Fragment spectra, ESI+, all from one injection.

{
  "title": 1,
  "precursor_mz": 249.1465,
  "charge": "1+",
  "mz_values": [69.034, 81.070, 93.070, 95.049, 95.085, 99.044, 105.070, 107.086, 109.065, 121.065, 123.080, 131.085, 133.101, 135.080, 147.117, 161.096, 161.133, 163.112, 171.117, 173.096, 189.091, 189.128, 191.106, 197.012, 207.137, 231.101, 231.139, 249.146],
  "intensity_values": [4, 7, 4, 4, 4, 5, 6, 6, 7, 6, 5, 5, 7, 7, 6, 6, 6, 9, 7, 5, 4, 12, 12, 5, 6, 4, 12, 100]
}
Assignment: Neutral losses: C2H2O to 207.137. Small ions: 171.117 C13H15+, 163.112 C11H15O+, 147.117 C11H15+, 135.080 C9H11O+, 133.101 C10H13+, 131.085 C10H11+, 123.080 C8H11O+, 121.065 C8H9O+, 109.065 C7H9O+, 107.086 C8H11+, 99.044 C5H7O2+, 95.085 C7H11+, 95.049 C6H7O+, 93.070 C7H9+, 81.070 C6H9+, 69.034 C4H5O+. Formula: undetermined. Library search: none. Eluted at 3.6 min.

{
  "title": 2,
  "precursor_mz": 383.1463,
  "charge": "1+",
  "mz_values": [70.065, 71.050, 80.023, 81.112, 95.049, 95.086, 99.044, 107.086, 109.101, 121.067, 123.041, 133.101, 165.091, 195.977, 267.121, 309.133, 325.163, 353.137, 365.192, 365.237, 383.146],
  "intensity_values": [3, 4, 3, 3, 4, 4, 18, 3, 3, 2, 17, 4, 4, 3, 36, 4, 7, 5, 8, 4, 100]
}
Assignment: Ion formula probably C20H24NaO6+. (p = 0.84). Eluted at 3.6 min.
Assigned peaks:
  71.050 C4H7O+
  95.049 C6H7O+
  95.086 C7H11+
  99.044 C5H7O2+
  107.086 C8H11+
  109.101 C8H13+
  123.041 C5H8NaO2+
  133.101 C10H13+
  165.091 C10H13O2+
  267.121 C12H20NaO5+ loss of C8H4O
  309.133 C16H21O6+ loss of C4H3Na
  353.137 C19H22NaO5+ loss of CH2O
  383.146 C20H24NaO6+ (precursor)

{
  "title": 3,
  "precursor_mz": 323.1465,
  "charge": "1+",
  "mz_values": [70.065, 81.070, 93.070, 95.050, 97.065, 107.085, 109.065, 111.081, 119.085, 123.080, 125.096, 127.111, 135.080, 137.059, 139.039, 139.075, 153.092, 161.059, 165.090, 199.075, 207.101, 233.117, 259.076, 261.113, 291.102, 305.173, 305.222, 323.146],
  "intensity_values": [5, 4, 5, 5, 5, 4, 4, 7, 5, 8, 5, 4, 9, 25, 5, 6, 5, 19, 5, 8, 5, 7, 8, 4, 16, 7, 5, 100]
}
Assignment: Small ions: 139.075 C8H11O2+, 139.039 C7H7O3+, 135.080 C9H11O+, 127.111 C8H15O+, 125.096 C8H13O+, 123.080 C8H11O+, 119.085 C9H11+, 111.081 C7H11O+, 109.065 C7H9O+, 107.085 C8H11+, 97.065 C6H9O+, 95.050 C6H7O+, 93.070 C7H9+, 81.070 C6H9+, 70.065 C4H8N+. Formula: undetermined. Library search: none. Eluted at 3.6 min.

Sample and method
Source given for the study: environmental samples
Acquired on: Q Exactive
This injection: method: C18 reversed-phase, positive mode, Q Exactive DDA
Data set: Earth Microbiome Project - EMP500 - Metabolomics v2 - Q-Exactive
